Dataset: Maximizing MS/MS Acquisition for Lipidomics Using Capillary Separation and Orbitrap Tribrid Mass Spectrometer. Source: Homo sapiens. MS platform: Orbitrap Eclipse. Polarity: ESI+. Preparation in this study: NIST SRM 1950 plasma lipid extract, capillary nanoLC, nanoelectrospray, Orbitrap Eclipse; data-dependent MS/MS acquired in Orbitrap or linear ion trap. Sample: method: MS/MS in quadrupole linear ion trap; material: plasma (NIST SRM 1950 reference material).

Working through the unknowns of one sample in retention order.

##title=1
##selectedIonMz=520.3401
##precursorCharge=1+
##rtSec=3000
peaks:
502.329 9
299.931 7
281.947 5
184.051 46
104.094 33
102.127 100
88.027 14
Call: Formula: undetermined. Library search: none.

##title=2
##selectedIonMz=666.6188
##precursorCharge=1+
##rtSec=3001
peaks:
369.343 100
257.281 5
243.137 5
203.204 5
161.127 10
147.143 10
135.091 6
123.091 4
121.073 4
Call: Ion formula C45H80NO2+; adduct and structure open. Some main peaks are unassigned, so the spectrum may be mixed.

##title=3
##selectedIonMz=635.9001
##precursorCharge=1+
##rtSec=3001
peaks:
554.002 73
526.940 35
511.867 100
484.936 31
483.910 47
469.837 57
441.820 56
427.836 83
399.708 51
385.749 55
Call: Reads as inorganic or metal-containing ion. Confidence 0.65.

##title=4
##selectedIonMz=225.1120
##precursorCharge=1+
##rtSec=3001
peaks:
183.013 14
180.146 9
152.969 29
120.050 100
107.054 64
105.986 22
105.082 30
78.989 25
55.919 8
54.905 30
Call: Ion formula C12H17O4+; adduct and structure open. This scan alone may not settle the call. Some main peaks are unassigned, so the spectrum may be mixed.

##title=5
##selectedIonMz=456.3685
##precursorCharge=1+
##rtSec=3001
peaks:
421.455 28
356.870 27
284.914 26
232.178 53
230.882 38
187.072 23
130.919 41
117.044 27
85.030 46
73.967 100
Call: Formula: undetermined. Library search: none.

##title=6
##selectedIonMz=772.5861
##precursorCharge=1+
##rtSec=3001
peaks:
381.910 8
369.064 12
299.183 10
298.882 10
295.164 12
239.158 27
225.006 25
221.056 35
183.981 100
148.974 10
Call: Tentative composition C43H83NO8P+. This scan alone may not settle the call.

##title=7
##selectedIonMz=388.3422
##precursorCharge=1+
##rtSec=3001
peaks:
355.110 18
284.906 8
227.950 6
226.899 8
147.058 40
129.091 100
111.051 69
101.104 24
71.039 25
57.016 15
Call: Tentative composition C22H46NO4+. Some main peaks are unassigned, so the spectrum may be mixed.

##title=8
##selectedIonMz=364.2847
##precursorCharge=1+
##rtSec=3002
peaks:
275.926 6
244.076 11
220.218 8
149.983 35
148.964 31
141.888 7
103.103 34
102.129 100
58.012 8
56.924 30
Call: Tentative composition C22H38NO3+. Some main peaks are unassigned, so the spectrum may be mixed.

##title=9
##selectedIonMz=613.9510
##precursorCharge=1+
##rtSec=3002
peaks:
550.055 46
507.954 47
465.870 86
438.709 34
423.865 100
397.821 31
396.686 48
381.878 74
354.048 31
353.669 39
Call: Reads as inorganic or metal-containing ion. Confidence 0.65.

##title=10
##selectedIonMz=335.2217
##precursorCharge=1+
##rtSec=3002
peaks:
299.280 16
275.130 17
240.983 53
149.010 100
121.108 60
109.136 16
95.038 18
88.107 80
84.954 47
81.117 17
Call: Tentative composition C20H31O4+.

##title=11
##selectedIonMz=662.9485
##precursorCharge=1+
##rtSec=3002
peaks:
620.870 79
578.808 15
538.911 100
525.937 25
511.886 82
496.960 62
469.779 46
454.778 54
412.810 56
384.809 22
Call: Reads as inorganic or metal-containing ion. Confidence 0.65.

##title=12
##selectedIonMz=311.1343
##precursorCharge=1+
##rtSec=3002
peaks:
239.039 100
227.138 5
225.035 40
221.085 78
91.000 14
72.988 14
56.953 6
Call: Reads as siloxane background ion. This scan alone may not settle the call. Confidence 0.93.

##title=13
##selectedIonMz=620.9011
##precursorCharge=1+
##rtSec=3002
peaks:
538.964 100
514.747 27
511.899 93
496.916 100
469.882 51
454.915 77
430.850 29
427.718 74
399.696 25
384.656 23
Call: Reads as inorganic or metal-containing ion. Confidence 0.65.

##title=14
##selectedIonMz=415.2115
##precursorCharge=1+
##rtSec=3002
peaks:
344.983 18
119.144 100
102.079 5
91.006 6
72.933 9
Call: Tentative composition C24H31O6+. This scan alone may not settle the call. Some main peaks are unassigned, so the spectrum may be mixed.

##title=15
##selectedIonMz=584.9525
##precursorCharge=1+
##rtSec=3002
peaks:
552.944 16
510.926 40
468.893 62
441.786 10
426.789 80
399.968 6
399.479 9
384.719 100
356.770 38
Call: Reads as inorganic or metal-containing ion. Confidence 0.65.

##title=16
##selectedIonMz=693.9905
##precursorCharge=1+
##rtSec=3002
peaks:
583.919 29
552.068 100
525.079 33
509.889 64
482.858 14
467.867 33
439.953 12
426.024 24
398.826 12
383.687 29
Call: Reads as inorganic or metal-containing ion. Confidence 0.65.

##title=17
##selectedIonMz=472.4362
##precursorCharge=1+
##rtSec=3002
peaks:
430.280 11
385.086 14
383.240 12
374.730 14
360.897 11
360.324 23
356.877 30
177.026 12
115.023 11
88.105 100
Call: Tentative composition C28H58NO4+. Some main peaks are unassigned, so the spectrum may be mixed.

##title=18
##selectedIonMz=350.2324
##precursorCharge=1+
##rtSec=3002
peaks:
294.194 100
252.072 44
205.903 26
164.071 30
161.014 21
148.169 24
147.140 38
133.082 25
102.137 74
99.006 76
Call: Tentative composition C20H32NO4+. Some main peaks are unassigned, so the spectrum may be mixed.

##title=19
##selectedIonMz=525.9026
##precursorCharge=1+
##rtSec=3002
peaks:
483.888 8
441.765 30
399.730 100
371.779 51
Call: Reads as inorganic or metal-containing ion. Confidence 0.65.

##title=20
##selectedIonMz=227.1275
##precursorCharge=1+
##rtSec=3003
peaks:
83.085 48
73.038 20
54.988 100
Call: Ion formula C12H19O4+; adduct and structure open. This scan alone may not settle the call. Some main peaks are unassigned, so the spectrum may be mixed.

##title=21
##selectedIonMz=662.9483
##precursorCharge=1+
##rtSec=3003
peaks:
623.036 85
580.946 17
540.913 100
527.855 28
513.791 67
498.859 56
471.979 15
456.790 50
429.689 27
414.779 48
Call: Reads as inorganic or metal-containing ion. Confidence 0.65.

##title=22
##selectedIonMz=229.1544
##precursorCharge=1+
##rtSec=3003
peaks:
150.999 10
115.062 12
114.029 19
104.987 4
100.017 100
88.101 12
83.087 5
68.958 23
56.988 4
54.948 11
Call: Tentative composition C11H21N2O3+. This scan alone may not settle the call. Confidence 0.79.

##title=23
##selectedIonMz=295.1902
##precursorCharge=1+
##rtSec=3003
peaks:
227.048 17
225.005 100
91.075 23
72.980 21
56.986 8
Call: Tentative composition C17H27O4+. This ion alone may not settle the call. Some main peaks are unassigned, so the spectrum may be mixed.

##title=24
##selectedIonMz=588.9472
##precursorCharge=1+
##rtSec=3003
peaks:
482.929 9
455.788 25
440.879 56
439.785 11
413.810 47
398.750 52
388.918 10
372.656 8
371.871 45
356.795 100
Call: Reads as inorganic or metal-containing ion. Confidence 0.65.

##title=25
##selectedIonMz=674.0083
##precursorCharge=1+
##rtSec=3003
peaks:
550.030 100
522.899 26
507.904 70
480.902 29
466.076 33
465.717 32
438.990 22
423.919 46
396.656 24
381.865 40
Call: Reads as inorganic or metal-containing ion. Confidence 0.65.

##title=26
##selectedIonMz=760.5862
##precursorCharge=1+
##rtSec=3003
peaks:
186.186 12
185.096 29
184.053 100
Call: Ion formula C42H83NO8P+; adduct and structure open. This scan alone may not settle the call.

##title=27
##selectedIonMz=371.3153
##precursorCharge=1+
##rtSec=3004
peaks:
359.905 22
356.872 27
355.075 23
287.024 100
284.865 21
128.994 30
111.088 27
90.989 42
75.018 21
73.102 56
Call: Tentative composition C22H43O4+. This ion alone may not settle the call. Some main peaks are unassigned, so the spectrum may be mixed.

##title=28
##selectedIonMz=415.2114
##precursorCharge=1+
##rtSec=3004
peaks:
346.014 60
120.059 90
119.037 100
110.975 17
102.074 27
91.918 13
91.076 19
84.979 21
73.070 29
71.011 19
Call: Tentative composition C24H31O6+. This scan alone may not settle the call. Some main peaks are unassigned, so the spectrum may be mixed.

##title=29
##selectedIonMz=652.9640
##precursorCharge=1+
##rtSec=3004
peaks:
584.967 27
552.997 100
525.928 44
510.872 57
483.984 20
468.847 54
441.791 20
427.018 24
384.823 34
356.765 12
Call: Reads as inorganic or metal-containing ion. Confidence 0.65.

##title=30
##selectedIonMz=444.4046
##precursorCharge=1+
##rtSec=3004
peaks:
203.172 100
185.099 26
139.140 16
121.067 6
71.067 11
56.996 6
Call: Tentative composition C26H54NO4+. Some main peaks are unassigned, so the spectrum may be mixed.
